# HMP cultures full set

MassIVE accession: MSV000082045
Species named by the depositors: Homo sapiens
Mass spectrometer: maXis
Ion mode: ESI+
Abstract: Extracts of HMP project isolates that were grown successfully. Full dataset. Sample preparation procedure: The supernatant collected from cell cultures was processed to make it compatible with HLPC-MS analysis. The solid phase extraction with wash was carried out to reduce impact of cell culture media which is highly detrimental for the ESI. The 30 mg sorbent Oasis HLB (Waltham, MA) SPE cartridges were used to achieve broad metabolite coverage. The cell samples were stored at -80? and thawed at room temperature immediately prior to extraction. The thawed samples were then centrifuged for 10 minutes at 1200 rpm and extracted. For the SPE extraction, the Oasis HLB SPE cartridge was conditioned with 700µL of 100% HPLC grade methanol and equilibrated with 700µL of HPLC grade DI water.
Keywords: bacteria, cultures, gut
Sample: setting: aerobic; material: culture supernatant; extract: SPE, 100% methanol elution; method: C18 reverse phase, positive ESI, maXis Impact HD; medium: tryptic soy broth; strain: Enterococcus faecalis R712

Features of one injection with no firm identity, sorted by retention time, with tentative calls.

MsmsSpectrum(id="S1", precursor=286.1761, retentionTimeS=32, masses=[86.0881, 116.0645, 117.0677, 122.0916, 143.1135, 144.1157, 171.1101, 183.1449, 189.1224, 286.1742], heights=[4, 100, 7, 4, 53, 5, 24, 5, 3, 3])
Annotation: Ion C13H24N3O4+, likely [M+H]+ of C13H23N3O4; structure open. Some main peaks are unassigned, so the spectrum may be mixed.

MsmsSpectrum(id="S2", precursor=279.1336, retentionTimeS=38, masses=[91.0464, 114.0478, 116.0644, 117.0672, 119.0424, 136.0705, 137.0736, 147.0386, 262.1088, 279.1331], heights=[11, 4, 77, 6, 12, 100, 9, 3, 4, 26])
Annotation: Ion formula C14H19N2O4+; adduct and structure open. This scan alone may not settle the call. Some main peaks are unassigned, so the spectrum may be mixed.

MsmsSpectrum(id="S3", precursor=344.1826, retentionTimeS=39, masses=[118.0806, 183.1094, 199.1055, 200.1093, 227.1012, 228.1045, 229.1166, 247.1282, 326.1729, 344.1822], heights=[9, 13, 57, 6, 85, 8, 38, 24, 7, 100], assignment=["", "", "", "", "C10H15N2O4+", "", "C10H17N2O4+", "C10H19N2O5+ (C5H7NO lost)", "", "C15H26N3O6+ precursor"])
Annotation: Tentatively Val-Glu-Pro, CC(C)C(N)C(=O)NC(CCC(=O)O)C(=O)N1CCCC1C(=O)O or a related isomer (C15H25N3O6, [M+H]+). This scan alone may not settle the call. Estimated probability 0.53.
Chance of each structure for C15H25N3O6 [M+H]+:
Val-Glu-Pro, CC(C)C(N)C(=O)NC(CCC(=O)O)C(=O)N1CCCC1C(=O)O: 0.53
Glu-Val-Pro, CC(C)C(NC(=O)C(N)CCC(=O)O)C(=O)N1CCCC1C(=O)O: 0.05
none of these: 0.42

MsmsSpectrum(id="S4", precursor=515.2496, retentionTimeS=40, masses=[102.0482, 186.1203, 214.1167, 215.1371, 229.1528, 243.1327, 259.0913, 277.1043, 302.1349, 303.1376], heights=[7, 12, 7, 11, 7, 9, 15, 13, 100, 12], assignment=["", "", "", "", "", "", "", "", "C12H20N3O6+", ""])
Annotation: Best ion formula, uncertain: C21H35N6O9+. This scan alone may not settle the call. Estimated probability 0.59.
Chance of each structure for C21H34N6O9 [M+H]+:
CC(C)C(NC(=O)C(N)CC(N)=O)C(=O)N1CCCC1C(=O)NCC(=O)NC(CCC(=O)O)C(=O)O (in silico): 0.11
none of these: 0.89

MsmsSpectrum(id="S5", precursor=519.2328, retentionTimeS=41, masses=[84.0366, 86.0885, 102.0483, 148.0564, 197.1260, 215.1370, 243.1331, 259.0918, 277.1034, 519.2327], heights=[45, 41, 54, 33, 32, 60, 46, 100, 73, 33], assignment=["", "", "", "", "", "C10H19N2O3+", "C11H19N2O4+", "C10H15N2O6+", "C10H17N2O7+", "C21H35N4O11+ precursor"])
Annotation: Best ion formula, uncertain: C21H35N4O11+. This scan alone may not settle the call. Estimated probability 0.66.

MsmsSpectrum(id="S6", precursor=408.1784, retentionTimeS=42, masses=[91.0469, 119.0434, 136.0704, 137.0728, 148.0553, 233.1274, 245.1119, 246.1172, 261.1226, 408.1784], heights=[3, 4, 25, 2, 4, 13, 100, 8, 12, 34], assignment=["", "", "C3H10N3O3+", "", "", "C13H17N2O2+", "C10H17N2O5+", "", "C14H17N2O3+", "C19H26N3O7+ precursor"])
Annotation: Likely Tyr-Pro-Glu, NC(Cc1ccc(O)cc1)C(=O)N1CCCC1C(=O)NC(CCC(=O)O)C(=O)O or a close isomer (C19H25N3O7, [M+H]+). Class: Polypeptides. Estimated probability 0.77.
Chance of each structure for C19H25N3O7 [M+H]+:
Tyr-Pro-Glu, NC(Cc1ccc(O)cc1)C(=O)N1CCCC1C(=O)NC(CCC(=O)O)C(=O)O: 0.77
none of these: 0.23

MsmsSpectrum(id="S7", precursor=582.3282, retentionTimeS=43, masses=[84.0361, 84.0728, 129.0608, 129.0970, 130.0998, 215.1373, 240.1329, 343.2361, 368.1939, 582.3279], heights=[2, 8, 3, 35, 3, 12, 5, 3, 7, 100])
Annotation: Ion C26H44N7O8+, likely [M+H]+ of C26H43N7O8; structure open.

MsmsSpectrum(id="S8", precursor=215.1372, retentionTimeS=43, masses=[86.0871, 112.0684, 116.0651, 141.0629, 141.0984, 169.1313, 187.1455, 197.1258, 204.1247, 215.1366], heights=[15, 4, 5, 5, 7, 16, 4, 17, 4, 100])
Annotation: Ion formula C10H19N2O3+; adduct and structure open. This scan alone may not settle the call.

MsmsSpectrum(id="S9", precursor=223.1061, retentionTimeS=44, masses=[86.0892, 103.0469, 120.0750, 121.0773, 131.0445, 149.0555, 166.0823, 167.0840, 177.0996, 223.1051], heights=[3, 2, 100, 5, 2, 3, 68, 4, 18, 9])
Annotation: Best ion formula, uncertain: C11H15N2O3+. This scan alone may not settle the call. Some main peaks are unassigned, so the spectrum may be mixed.

MsmsSpectrum(id="S10", precursor=588.3023, retentionTimeS=45, masses=[157.0569, 187.1052, 198.0848, 202.0800, 268.0931, 285.1194, 303.1302, 384.1898, 385.1917, 402.2003], heights=[18, 100, 17, 62, 18, 63, 69, 92, 19, 78], assignment=["", "", "", "", "", "C11H17N4O5+", "C11H19N4O6+", "C21H26N3O4+", "", ""])
Annotation: Best ion formula, uncertain: C24H42N7O10+. Estimated probability 0.78.

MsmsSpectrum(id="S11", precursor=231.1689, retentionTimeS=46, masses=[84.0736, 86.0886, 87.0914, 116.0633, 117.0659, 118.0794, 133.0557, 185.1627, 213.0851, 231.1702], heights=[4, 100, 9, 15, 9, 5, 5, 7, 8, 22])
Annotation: Ion formula C11H23N2O3+; adduct and structure open. This scan alone may not settle the call. Some main peaks are unassigned, so the spectrum may be mixed.

MsmsSpectrum(id="S12", precursor=330.2031, retentionTimeS=52, masses=[86.0894, 171.1513, 183.1478, 199.1079, 203.1412, 211.1413, 217.1174, 218.1196, 227.1702, 330.2021], heights=[17, 3, 7, 5, 3, 10, 100, 10, 3, 23], assignment=["", "", "C10H19N2O+", "C9H15N2O3+", "", "", "C9H17N2O4+", "", "", "C15H28N3O5+ precursor"])
Annotation: Ion C15H28N3O5+, likely [M+H]+ of C15H27N3O5; structure open. Estimated probability 0.73.
Chance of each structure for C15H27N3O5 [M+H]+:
Ile-Pro-Thr, CCC(C)C(N)C(=O)N1CCCC1C(=O)NC(C(=O)O)C(C)O: 0.30
Leu-Pro-Thr, CC(C)CC(N)C(=O)N1CCCC1C(=O)NC(C(=O)O)C(C)O: 0.10
CCC(C)C(N)C(=O)N1CCCC1C(=O)NC(CO)C(=O)OC (in silico): 0.04
none of these: 0.56

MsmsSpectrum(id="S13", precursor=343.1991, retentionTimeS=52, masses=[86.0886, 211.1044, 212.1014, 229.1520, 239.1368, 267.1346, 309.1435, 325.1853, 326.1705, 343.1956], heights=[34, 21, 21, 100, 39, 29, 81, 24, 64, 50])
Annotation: Best ion formula, uncertain: C15H27N4O5+. This scan alone may not settle the call.

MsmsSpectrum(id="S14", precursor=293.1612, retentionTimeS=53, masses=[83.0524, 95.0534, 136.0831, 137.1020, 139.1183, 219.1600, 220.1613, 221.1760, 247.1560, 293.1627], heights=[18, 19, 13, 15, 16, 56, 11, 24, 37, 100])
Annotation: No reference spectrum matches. Tentative formulas, best first: C14H21N4O3+ (score 0.83, explains 59%). Top candidate: [M+H]+ of C14H20N4O3. Assuming C14H21N4O3+: fragments: 247.1560 C13H19N4O+, 221.1760 C12H21N4+, 219.1600 C12H19N4+. Neutral losses: CH2O2 to 247.1560, C2H2O3 to 219.1600.

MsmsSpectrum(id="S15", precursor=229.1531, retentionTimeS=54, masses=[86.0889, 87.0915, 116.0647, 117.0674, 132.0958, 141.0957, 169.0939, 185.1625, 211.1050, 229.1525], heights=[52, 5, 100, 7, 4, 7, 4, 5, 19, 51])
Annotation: Best ion formula, uncertain: C11H21N2O3+. This scan alone may not settle the call. Some main peaks are unassigned, so the spectrum may be mixed.

MsmsSpectrum(id="S16", precursor=402.2364, retentionTimeS=60, masses=[86.0887, 129.0972, 133.0555, 171.1098, 225.1585, 232.1273, 270.1811, 289.1505, 385.2096, 402.2361], heights=[79, 17, 100, 55, 13, 69, 62, 34, 19, 66], assignment=["", "", "", "", "C12H21N2O2+", "C9H18N3O4+", "C13H24N3O3+", "C11H21N4O5+", "C17H29N4O6+ (NH3 lost)", "C17H32N5O6+ precursor"])
Annotation: Ion C17H32N5O6+, likely [M+H]+ of C17H31N5O6; structure open. Estimated probability 0.80.

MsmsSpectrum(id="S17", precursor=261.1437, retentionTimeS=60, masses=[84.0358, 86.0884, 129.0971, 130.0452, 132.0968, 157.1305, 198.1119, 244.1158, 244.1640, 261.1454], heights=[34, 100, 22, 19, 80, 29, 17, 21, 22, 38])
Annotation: Ion formula C11H21N2O5+; adduct and structure open. This scan alone may not settle the call. Some main peaks are unassigned, so the spectrum may be mixed.

MsmsSpectrum(id="S18", precursor=375.2253, retentionTimeS=62, masses=[86.0891, 129.0970, 157.0930, 171.1090, 205.1161, 225.1561, 245.0774, 262.1384, 270.1806, 375.2254], heights=[100, 47, 57, 83, 84, 23, 25, 43, 78, 30], assignment=["", "", "", "", "C8H17N2O4+", "C7H21N4O4+", "C9H13N2O6+", "C10H20N3O5+", "C13H24N3O3+", "C16H31N4O6+ precursor"])
Annotation: Ion C16H31N4O6+, likely [M+H]+ of C16H30N4O6; structure open. This scan alone may not settle the call. Estimated probability 0.82.

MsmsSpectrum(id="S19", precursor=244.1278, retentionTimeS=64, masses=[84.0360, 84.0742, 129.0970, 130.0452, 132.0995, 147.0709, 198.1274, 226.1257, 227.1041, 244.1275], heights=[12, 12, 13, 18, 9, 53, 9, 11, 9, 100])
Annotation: Ion formula C10H18N3O4+; adduct and structure open. May be an in-source fragment. Some main peaks are unassigned, so the spectrum may be mixed.

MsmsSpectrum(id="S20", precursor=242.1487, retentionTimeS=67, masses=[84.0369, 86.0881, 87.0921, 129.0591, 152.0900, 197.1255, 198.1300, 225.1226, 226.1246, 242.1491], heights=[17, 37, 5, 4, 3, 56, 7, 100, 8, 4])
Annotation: Ion C11H20N3O3+, likely [M+H]+ of C11H19N3O3; structure open. Some main peaks are unassigned, so the spectrum may be mixed.

MsmsSpectrum(id="S21", precursor=314.2077, retentionTimeS=67, masses=[86.0896, 116.0654, 169.1299, 185.0902, 197.1278, 198.1295, 215.1373, 216.1436, 229.1533, 314.2092], heights=[12, 11, 17, 6, 24, 7, 100, 16, 16, 30], assignment=["", "", "", "C8H13N2O3+", "C10H17N2O2+", "", "C10H19N2O3+ (C5H9NO lost)", "", "C11H21N2O3+ (C4H7NO lost)", "C15H28N3O4+ precursor"])
Annotation: Best ion formula, uncertain: C15H28N3O4+. Estimated probability 0.58.
Chance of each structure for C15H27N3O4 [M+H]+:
Val-Pro-Val, CC(C)C(N)C(=O)N1CCCC1C(=O)NC(C(=O)O)C(C)C: 0.35
none of these: 0.65

MsmsSpectrum(id="S22", precursor=300.1914, retentionTimeS=67, masses=[86.0899, 110.0647, 128.0635, 141.0973, 169.0946, 199.1775, 201.1168, 229.1544, 230.1560, 300.1922], heights=[20, 7, 7, 15, 19, 11, 7, 100, 12, 22], assignment=["", "", "", "", "", "", "", "C11H21N2O3+ (C3H5NO lost)", "", "C14H26N3O4+ precursor"])
Annotation: Ion C14H26N3O4+, likely [M+H]+ of C14H25N3O4; structure open. This scan alone may not settle the call. Estimated probability 0.82.
Chance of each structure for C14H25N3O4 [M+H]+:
Ala-Pro-Ile, CCC(C)C(NC(=O)C1CCCN1C(=O)C(C)N)C(=O)O: 0.30
Ala-Pro-Leu, CC(C)CC(NC(=O)C1CCCN1C(=O)C(C)N)C(=O)O: 0.11
none of these: 0.59

MsmsSpectrum(id="S23", precursor=322.1765, retentionTimeS=70, masses=[86.0900, 120.0751, 121.0798, 129.0947, 219.1472, 220.1523, 223.1050, 224.1099, 247.1419, 272.1489], heights=[6, 100, 8, 3, 47, 6, 38, 6, 9, 2], assignment=["", "C3H10N3O2+", "", "", "C13H19N2O+", "", "", "", "C14H19N2O2+ (C2H5NO2 lost)", ""])
Annotation: Ion C16H24N3O4+, likely [M+H]+ of C16H23N3O4; structure open. This scan alone may not settle the call. Estimated probability 0.91.
Chance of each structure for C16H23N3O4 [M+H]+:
Phe-Val-Gly, CC(C)C(NC(=O)C(N)Cc1ccccc1)C(=O)NCC(=O)O: 0.26
Phe-Gly-Val, CC(C)C(NC(=O)CNC(=O)C(N)Cc1ccccc1)C(=O)O: 0.06
Val-Phe-Gly, CC(C)C(N)C(=O)NC(Cc1ccccc1)C(=O)NCC(=O)O: 0.04
none of these: 0.64

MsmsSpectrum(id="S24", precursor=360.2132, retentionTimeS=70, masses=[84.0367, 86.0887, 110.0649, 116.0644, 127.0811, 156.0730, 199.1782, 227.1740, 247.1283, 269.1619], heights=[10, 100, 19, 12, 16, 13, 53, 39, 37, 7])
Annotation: Ion formula C16H30N3O6+; adduct and structure open. This scan alone may not settle the call. Some main peaks are unassigned, so the spectrum may be mixed.

MsmsSpectrum(id="S25", precursor=504.2331, retentionTimeS=71, masses=[86.0883, 132.0958, 133.0550, 197.1258, 243.1334, 244.0916, 261.1432, 356.1111, 373.1367, 504.2310], heights=[14, 13, 44, 14, 46, 100, 30, 13, 57, 26], assignment=["", "", "", "C8H15N5O+•", "C11H19N2O4+", "C9H14N3O5+", "C11H21N2O5+", "", "", "C20H34N5O10+ precursor"])
Annotation: Best ion formula, uncertain: C20H34N5O10+. Estimated probability 0.59.

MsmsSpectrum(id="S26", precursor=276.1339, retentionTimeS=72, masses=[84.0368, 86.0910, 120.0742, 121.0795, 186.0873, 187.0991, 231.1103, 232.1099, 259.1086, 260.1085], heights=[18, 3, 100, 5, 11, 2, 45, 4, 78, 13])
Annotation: Best ion formula, uncertain: C14H18N3O3+. This scan alone may not settle the call. Some main peaks are unassigned, so the spectrum may be mixed.

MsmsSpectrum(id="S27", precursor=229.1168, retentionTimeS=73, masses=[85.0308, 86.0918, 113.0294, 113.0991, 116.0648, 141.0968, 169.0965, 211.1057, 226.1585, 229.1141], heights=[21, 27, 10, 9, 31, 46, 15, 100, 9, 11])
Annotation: Best ion formula, uncertain: C10H17N2O4+. This scan alone may not settle the call.

MsmsSpectrum(id="S28", precursor=486.2584, retentionTimeS=75, masses=[84.0363, 102.0481, 129.0602, 147.0720, 229.1531, 230.1565, 240.0982, 241.0811, 244.1288, 258.1065], heights=[8, 7, 10, 4, 100, 11, 8, 3, 5, 17], assignment=["", "", "", "", "C11H21N2O3+", "", "C10H14N3O4+", "", "C10H18N3O4+", "C10H16N3O5+"])
Annotation: Best ion formula, uncertain: C21H36N5O8+. Estimated probability 0.78.

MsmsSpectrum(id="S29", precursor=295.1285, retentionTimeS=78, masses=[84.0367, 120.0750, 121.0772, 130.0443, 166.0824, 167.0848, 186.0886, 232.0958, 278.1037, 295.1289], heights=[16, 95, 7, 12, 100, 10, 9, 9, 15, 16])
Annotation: Ion C14H19N2O5+, likely [M+H]+ of C14H18N2O5; structure open.

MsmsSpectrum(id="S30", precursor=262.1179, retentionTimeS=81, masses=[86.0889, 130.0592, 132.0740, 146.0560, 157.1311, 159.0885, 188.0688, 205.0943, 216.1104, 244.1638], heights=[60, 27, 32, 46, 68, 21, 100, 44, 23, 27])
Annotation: Best ion formula, uncertain: C13H16N3O3+. This scan alone may not settle the call. Some main peaks are unassigned, so the spectrum may be mixed.

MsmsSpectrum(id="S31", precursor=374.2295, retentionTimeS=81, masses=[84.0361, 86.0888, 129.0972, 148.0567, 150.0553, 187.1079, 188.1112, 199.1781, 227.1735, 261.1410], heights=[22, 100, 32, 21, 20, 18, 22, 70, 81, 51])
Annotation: Best ion formula, uncertain: C17H32N3O6+. This scan alone may not settle the call. Some main peaks are unassigned, so the spectrum may be mixed.

MsmsSpectrum(id="S32", precursor=459.2477, retentionTimeS=90, masses=[86.0884, 129.0972, 203.0999, 215.1371, 217.1163, 218.1196, 243.1342, 244.1283, 245.1110, 360.6915], heights=[12, 4, 19, 14, 100, 8, 4, 6, 4, 3], assignment=["", "", "", "C10H19N2O3+", "C9H17N2O4+", "", "C11H19N2O4+", "C10H18N3O4+", "C10H17N2O5+", ""])
Annotation: Best ion formula, uncertain: C20H35N4O8+. This scan alone may not settle the call. Estimated probability 0.81.

MsmsSpectrum(id="S33", precursor=449.2085, retentionTimeS=94, masses=[86.0882, 104.0458, 116.0642, 130.0818, 175.1044, 185.0894, 203.0997, 233.1088, 247.1094, 316.1324], heights=[26, 98, 77, 44, 31, 68, 70, 23, 100, 81], assignment=["", "", "", "", "", "", "", "C13H17N2S+", "C10H19N2O3S+", "C13H22N3O4S+"])
Annotation: Tentatively CSCCC(NC(=O)C(NC(=O)C(N)C(C)O)C(C)O)C(=O)N1CCCC1C(=O)O or a related isomer (C18H32N4O7S, [M+H]+). Estimated probability 0.57.
Chance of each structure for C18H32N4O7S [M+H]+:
CSCCC(NC(=O)C(NC(=O)C(N)C(C)O)C(C)O)C(=O)N1CCCC1C(=O)O: 0.57
none of these: 0.43

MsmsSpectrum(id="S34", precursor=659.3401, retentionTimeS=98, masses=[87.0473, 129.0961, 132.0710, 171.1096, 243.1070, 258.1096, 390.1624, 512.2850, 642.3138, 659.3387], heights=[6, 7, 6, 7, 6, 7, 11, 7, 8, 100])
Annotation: Ion C27H47N8O11+, likely [M+H]+ of C27H46N8O11; structure open. This scan alone may not settle the call. Estimated probability 0.74.
